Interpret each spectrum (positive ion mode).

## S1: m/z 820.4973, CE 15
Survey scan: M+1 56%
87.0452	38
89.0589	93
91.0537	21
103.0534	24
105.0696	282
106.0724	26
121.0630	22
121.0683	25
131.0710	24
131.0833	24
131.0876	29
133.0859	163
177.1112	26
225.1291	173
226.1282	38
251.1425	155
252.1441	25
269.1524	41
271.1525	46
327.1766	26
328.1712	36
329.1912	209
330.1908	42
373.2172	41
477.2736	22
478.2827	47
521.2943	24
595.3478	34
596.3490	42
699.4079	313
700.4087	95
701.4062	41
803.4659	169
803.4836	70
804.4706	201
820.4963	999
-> Precursor loses NH3 to 803.4659. tR 23.8 min.

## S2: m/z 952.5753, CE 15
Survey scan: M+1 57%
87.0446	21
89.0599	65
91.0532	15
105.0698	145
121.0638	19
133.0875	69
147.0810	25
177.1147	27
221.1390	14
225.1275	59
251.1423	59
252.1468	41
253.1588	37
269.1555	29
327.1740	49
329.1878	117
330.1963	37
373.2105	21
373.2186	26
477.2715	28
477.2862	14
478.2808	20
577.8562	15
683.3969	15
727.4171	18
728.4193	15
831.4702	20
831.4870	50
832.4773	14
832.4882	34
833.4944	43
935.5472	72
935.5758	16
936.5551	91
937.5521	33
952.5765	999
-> Precursor loses NH3 to 935.5472. tR 23.8 min.

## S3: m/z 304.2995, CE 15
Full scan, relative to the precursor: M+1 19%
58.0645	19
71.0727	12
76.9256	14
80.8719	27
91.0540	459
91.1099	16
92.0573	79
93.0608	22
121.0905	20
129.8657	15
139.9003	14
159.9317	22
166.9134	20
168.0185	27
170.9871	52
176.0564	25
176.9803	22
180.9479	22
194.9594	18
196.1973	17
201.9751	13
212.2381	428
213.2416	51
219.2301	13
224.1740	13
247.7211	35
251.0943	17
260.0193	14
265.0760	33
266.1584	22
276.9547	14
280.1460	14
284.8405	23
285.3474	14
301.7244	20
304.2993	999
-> The ion is C21H38N+. Likely class: Benzene and substituted derivatives. A better scan would help confirm this. Confidence 0.96. tR 23.8 min.

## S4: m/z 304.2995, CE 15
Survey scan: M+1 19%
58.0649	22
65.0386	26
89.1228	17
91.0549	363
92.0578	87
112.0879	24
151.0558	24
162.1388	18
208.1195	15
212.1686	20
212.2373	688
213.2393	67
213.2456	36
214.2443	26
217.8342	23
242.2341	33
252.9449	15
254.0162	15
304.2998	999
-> Tentatively Benzododecinium, CCCCCCCCCCCC[N+](C)(C)Cc1ccccc1 or a related isomer (C21H38N, [M]+). Confidence 0.53. tR 23.8 min.
Possible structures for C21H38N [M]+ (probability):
Benzododecinium, CCCCCCCCCCCC[N+](C)(C)Cc1ccccc1 (0.53)
other (0.47)

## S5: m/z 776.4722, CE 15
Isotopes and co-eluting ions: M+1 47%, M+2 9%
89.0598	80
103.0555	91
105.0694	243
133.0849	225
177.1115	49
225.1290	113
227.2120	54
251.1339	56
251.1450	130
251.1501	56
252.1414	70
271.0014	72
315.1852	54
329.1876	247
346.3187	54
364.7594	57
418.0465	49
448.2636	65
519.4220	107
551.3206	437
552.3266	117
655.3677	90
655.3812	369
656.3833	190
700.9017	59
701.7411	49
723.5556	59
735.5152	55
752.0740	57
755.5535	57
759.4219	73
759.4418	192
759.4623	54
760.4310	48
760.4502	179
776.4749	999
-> Precursor loses NH3 to 759.4418. tR 23.9 min.

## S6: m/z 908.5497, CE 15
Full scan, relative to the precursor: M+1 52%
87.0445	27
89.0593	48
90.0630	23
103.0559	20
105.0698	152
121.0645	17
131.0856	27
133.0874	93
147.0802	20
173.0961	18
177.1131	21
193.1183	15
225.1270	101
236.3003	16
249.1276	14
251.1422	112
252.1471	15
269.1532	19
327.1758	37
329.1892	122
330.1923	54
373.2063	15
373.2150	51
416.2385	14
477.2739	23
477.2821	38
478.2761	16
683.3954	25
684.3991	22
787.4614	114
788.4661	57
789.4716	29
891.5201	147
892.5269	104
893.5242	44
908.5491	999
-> Precursor loses NH3 to 891.5201. tR 23.9 min.

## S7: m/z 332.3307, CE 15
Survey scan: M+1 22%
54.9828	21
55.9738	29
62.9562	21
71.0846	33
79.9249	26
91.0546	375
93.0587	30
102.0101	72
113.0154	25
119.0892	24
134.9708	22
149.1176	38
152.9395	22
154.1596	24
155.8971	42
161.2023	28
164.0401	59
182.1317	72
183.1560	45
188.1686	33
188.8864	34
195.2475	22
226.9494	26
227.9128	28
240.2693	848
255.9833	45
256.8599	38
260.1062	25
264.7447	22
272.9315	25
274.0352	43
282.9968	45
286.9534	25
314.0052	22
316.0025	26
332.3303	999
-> Tentatively Benzyl-dimethyl-tetradecylammonium, CCCCCCCCCCCCCC[N+](C)(C)Cc1ccccc1 or a related isomer (C23H42N, [M]+). Confidence 0.62. tR 23.9 min.
Possible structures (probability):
Benzyl-dimethyl-tetradecylammonium, CCCCCCCCCCCCCC[N+](C)(C)Cc1ccccc1 as [M]+ (0.62)
N-benzylhexadecan-1-amine, CCCCCCCCCCCCCCCCNCc1ccccc1 as [M+H]+ (0.06)
Piptamine(antibiotic), CCCCCCCCCCCCCCCN(C)Cc1ccccc1 as [M+H]+ (0.04)
benzyl-ethyl-methyl-tridecylazanium, CCCCCCCCCCCCC[N+](C)(CC)Cc1ccccc1 as [M]+ (0.03)
other (0.25)

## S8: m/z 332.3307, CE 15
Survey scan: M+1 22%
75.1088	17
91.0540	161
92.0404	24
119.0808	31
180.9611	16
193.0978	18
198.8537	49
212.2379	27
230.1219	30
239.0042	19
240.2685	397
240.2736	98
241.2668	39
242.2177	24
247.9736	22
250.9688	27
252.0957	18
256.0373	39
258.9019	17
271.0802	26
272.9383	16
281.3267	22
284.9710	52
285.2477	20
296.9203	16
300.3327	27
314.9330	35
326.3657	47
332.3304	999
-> Tentatively Benzyl-dimethyl-tetradecylammonium, CCCCCCCCCCCCCC[N+](C)(C)Cc1ccccc1 or a related isomer (C23H42N, [M]+). Likely class: Benzene and substituted derivatives. Confidence 0.62. tR 23.9 min.
Possible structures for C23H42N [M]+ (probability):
Benzyl-dimethyl-tetradecylammonium, CCCCCCCCCCCCCC[N+](C)(C)Cc1ccccc1 (0.62)
benzyl-ethyl-methyl-tridecylazanium, CCCCCCCCCCCCC[N+](C)(CC)Cc1ccccc1 (0.08)
other (0.30)

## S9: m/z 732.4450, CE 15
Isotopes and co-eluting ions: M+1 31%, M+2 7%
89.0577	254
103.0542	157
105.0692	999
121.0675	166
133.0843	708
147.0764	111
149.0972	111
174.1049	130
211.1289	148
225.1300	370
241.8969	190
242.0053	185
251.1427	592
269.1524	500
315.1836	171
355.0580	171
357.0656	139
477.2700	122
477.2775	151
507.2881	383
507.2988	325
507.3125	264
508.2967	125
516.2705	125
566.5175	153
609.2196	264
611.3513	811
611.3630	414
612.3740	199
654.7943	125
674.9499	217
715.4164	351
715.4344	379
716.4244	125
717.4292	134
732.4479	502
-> Precursor loses NH3 to 715.4164. Tentative formulas, best first: C37H67NO11P+ 0.37. tR 23.9 min.

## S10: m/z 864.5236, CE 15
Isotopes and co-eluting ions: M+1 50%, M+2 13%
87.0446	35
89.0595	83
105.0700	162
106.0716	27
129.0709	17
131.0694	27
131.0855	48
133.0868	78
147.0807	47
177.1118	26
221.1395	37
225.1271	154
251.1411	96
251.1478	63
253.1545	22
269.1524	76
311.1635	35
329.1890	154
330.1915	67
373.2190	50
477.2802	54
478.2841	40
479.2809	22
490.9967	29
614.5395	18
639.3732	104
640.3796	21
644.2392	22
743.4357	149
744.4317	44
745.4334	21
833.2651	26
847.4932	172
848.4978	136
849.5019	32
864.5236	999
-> Precursor loses NH3 to 847.4932. tR 23.9 min.

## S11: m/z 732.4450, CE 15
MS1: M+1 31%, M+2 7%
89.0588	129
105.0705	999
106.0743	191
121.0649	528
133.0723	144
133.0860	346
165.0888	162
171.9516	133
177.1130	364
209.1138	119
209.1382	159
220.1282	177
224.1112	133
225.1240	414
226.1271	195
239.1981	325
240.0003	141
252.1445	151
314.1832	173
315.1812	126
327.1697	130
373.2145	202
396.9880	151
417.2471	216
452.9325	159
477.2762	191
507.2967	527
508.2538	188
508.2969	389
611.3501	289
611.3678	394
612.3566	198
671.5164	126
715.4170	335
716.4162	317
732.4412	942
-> Precursor loses NH3 to 715.4170. Tentative formulas, best first: C36H66N3O10S+ 0.20. tR 23.9 min.

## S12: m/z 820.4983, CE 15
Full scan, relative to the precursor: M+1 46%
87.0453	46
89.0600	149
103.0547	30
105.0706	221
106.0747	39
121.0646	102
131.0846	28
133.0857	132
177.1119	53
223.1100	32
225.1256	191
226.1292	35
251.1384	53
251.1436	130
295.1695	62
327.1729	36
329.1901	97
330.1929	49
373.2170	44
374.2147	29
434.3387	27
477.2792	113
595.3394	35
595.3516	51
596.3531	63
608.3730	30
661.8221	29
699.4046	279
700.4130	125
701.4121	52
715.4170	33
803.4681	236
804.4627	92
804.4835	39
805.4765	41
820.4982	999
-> Precursor loses NH3 to 803.4681. tR 24.0 min.

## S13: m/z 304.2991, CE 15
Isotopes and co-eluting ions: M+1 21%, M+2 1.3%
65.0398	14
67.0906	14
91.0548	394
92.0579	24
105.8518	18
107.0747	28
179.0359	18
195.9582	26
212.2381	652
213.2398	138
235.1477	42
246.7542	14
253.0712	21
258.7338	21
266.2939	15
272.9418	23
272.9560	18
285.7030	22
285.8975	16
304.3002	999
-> The ion is C21H38N+. Likely class: Benzene and substituted derivatives. A better scan would help confirm this. Confidence 0.96. tR 24.0 min.

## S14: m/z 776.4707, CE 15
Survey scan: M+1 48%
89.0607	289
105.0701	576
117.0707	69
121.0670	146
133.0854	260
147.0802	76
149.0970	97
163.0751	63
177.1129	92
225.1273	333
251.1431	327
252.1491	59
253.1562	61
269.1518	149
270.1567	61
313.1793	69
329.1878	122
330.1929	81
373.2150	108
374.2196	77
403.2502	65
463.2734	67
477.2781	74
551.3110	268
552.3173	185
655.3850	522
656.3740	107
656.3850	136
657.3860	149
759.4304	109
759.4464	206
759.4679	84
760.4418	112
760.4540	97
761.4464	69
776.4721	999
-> Precursor loses NH3 to 759.4464. tR 24.0 min.

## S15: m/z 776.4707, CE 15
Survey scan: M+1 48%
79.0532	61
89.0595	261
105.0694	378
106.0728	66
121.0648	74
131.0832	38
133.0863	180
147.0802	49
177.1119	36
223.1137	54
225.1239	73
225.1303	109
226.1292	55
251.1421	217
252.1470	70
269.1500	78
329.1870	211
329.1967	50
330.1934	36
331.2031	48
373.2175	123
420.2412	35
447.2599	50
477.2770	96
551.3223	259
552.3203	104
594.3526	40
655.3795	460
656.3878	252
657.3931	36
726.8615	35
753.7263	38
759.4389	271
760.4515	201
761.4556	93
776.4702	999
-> Precursor loses NH3 to 759.4389. tR 24.0 min.

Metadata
MS platform: Waters SYNAPT G2-S
